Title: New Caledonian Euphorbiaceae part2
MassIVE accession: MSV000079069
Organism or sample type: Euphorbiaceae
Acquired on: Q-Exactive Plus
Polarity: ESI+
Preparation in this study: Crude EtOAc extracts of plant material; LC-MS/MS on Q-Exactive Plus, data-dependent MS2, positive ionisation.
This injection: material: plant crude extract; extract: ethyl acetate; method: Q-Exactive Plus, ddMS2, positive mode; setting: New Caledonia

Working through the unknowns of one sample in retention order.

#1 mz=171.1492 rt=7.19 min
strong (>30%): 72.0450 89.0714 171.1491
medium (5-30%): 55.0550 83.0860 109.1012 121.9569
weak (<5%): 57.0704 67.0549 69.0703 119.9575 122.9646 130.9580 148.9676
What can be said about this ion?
Fragments with one fitting formula: 109.1012 C8H13+, 89.0714 C3H9N2O+, 83.0860 C6H11+, 72.0450 C3H6NO+.

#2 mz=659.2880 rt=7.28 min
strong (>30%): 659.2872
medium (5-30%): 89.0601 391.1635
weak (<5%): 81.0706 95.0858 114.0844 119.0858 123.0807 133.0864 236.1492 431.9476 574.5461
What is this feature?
Fragments with one fitting formula: 133.0864 C6H13O3+, 123.0807 C8H11O+, 119.0858 C9H11+, 95.0858 C7H11+, 89.0601 C4H9O2+. Possible markers: 89.0601 (polyethylene glycol unit).

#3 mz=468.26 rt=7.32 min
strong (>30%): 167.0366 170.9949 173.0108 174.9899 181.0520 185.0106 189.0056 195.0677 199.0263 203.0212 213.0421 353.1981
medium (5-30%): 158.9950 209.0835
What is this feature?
Unassigned.

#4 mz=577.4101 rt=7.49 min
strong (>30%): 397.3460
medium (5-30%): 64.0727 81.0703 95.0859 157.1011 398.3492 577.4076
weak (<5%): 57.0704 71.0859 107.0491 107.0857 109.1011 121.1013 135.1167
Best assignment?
Fragments with one fitting formula: 157.1011 C12H13+, 95.0859 C7H11+, 81.0703 C6H9+.

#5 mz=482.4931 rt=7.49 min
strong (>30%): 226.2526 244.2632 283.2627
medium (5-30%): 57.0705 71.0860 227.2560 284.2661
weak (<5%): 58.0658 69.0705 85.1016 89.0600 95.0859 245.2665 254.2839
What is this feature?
Fragments with one fitting formula: 71.0860 C5H11+, 57.0705 C4H9+.

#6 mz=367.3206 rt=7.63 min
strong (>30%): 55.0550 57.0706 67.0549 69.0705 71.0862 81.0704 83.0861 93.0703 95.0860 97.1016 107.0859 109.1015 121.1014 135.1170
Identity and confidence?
Fragments with one fitting formula: 135.1170 C10H15+, 109.1015 C8H13+, 107.0859 C8H11+, 97.1016 C7H13+, 95.0860 C7H11+, 93.0703 C7H9+, 83.0861 C6H11+, 81.0704 C6H9+.

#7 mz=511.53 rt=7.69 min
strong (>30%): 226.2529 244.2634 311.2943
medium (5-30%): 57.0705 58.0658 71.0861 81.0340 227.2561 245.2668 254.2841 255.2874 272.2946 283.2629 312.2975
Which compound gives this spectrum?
Fragments with one fitting formula: 81.0340 C5H5O+, 71.0861 C5H11+.

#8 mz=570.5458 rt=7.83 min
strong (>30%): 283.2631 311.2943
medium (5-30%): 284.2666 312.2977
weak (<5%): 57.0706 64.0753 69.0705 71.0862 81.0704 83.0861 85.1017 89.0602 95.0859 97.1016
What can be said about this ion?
No annotation.

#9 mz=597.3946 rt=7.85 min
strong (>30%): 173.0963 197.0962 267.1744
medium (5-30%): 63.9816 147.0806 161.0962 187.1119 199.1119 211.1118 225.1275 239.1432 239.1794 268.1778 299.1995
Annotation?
No confident match or formula.

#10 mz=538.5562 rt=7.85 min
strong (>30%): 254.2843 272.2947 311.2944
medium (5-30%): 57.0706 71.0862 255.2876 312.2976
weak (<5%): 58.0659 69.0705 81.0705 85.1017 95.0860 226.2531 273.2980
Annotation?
Unknown.

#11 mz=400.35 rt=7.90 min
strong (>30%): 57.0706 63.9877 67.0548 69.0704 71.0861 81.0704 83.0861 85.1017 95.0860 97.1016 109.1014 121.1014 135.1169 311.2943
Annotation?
C24H47O4+; most likely C24H46O4 as [M+H]+. No structure assigned. What was isolated is the M+1 isotope of that ion. (p = 0.80)

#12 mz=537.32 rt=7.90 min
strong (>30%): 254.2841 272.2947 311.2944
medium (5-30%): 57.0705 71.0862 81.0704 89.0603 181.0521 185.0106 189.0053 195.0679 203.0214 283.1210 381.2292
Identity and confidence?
Fragments with one fitting formula: 89.0603 C4H9O2+, 81.0704 C6H9+.

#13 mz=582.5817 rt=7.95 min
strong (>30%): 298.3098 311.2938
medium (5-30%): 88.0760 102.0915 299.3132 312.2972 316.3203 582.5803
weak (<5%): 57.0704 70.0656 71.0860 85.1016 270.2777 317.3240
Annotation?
Fragments with one fitting formula: 102.0915 C5H12NO+, 88.0760 C4H10NO+.

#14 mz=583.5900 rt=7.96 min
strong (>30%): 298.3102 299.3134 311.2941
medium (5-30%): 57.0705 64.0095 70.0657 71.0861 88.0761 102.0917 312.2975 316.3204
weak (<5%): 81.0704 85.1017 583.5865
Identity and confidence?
Fragments with one fitting formula: 102.0917 C5H12NO+, 88.0761 C4H10NO+, 71.0861 C5H11+, 70.0657 C4H8N+.

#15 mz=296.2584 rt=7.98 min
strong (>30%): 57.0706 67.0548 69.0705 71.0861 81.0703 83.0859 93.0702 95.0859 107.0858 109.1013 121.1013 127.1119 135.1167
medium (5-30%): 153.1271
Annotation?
Fragments with one fitting formula: 135.1167 C10H15+, 127.1119 C8H15O+, 109.1013 C8H13+, 107.0858 C8H11+, 95.0859 C7H11+, 93.0702 C7H9+, 83.0859 C6H11+, 81.0703 C6H9+, 71.0861 C5H11+, 67.0548 C5H7+.

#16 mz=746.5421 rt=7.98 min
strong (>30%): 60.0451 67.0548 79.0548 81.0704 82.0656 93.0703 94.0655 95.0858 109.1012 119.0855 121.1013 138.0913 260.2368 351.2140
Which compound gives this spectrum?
Fragments with one fitting formula: 138.0913 C8H12NO+, 119.0855 C9H11+, 109.1012 C8H13+, 95.0858 C7H11+, 94.0655 C6H8N+, 93.0703 C7H9+, 82.0656 C5H8N+, 81.0704 C6H9+, 79.0548 C6H7+, 67.0548 C5H7+.

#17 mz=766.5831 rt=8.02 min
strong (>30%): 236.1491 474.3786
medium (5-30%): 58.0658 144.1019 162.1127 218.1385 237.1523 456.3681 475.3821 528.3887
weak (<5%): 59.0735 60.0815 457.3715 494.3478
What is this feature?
Fragments with one fitting formula: 162.1127 C7H16NO3+, 144.1019 C7H14NO2+.

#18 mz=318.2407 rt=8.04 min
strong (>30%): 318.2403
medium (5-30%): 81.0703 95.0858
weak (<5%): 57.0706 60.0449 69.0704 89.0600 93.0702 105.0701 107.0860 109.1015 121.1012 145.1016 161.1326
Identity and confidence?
Fragments with one fitting formula: 109.1015 C8H13+, 107.0860 C8H11+, 105.0701 C8H9+, 95.0858 C7H11+, 93.0702 C7H9+, 89.0600 C4H9O2+, 81.0703 C6H9+, 69.0704 C5H9+, 60.0449 C2H6NO+. Possible markers: 89.0600 (polyethylene glycol unit).

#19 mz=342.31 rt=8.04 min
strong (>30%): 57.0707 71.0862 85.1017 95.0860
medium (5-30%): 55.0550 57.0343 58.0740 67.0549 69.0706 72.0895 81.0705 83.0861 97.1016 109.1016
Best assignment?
Fragments with one fitting formula: 109.1016 C8H13+, 97.1016 C7H13+, 95.0860 C7H11+, 85.1017 C6H13+, 83.0861 C6H11+, 81.0705 C6H9+.

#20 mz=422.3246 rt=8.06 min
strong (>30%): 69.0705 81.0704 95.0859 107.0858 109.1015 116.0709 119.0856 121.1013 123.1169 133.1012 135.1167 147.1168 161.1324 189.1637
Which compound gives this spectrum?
Fragments with one fitting formula: 161.1324 C12H17+, 147.1168 C11H15+, 135.1167 C10H15+, 133.1012 C10H13+, 123.1169 C9H15+, 119.0856 C9H11+, 116.0709 C5H10NO2+, 109.1015 C8H13+, 107.0858 C8H11+, 95.0859 C7H11+, 81.0704 C6H9+, 69.0705 C5H9+.

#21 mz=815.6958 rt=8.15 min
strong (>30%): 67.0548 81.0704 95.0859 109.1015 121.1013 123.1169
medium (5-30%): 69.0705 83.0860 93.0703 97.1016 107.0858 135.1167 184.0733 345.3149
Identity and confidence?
Fragments with one fitting formula: 135.1167 C10H15+, 123.1169 C9H15+, 109.1015 C8H13+, 107.0858 C8H11+, 97.1016 C7H13+, 95.0859 C7H11+, 93.0703 C7H9+, 83.0860 C6H11+, 81.0704 C6H9+, 69.0705 C5H9+, 67.0548 C5H7+.

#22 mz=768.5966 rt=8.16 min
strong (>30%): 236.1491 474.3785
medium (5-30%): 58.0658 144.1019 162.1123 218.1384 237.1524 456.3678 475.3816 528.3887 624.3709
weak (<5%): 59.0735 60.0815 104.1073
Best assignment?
Fragments with one fitting formula: 162.1123 C7H16NO3+, 144.1019 C7H14NO2+.

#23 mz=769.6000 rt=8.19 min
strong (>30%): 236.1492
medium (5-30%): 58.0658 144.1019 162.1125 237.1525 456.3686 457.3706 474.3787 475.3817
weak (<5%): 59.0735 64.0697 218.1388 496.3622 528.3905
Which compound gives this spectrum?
Fragments with one fitting formula: 162.1125 C7H16NO3+, 144.1019 C7H14NO2+.

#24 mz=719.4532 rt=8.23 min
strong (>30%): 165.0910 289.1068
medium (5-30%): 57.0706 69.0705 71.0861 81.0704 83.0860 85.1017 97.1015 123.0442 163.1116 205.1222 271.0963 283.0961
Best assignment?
Fragments with one fitting formula: 163.1116 C11H15O+, 123.0442 C7H7O2+, 97.1015 C7H13+, 85.1017 C6H13+, 83.0860 C6H11+, 81.0704 C6H9+, 71.0861 C5H11+.

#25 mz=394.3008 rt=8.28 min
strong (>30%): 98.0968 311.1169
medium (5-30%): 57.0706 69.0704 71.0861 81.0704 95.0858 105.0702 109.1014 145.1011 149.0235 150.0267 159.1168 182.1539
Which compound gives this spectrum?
Fragments with one fitting formula: 159.1168 C12H15+, 145.1011 C11H13+, 109.1014 C8H13+, 105.0702 C8H9+, 98.0968 C6H12N+, 95.0858 C7H11+, 81.0704 C6H9+, 71.0861 C5H11+, 69.0704 C5H9+.

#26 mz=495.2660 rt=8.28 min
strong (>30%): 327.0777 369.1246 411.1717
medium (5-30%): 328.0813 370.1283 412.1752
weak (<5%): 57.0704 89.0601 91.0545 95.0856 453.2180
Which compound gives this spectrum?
Unassigned.

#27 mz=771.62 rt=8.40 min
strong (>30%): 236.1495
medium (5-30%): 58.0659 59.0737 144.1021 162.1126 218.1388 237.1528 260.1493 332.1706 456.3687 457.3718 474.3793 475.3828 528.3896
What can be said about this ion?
Fragments with one fitting formula: 162.1126 C7H16NO3+, 144.1021 C7H14NO2+.

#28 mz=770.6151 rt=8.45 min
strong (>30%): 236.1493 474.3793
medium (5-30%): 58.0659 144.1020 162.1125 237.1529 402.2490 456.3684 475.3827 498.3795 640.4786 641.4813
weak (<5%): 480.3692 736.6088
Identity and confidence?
Fragments with one fitting formula: 162.1125 C7H16NO3+, 144.1020 C7H14NO2+.

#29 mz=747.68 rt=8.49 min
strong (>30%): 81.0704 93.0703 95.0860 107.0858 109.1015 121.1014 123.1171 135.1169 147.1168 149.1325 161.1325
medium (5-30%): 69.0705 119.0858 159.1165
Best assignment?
Fragments with one fitting formula: 161.1325 C12H17+, 149.1325 C11H17+, 147.1168 C11H15+, 135.1169 C10H15+, 123.1171 C9H15+, 119.0858 C9H11+, 109.1015 C8H13+, 107.0858 C8H11+, 95.0860 C7H11+, 93.0703 C7H9+, 81.0704 C6H9+.
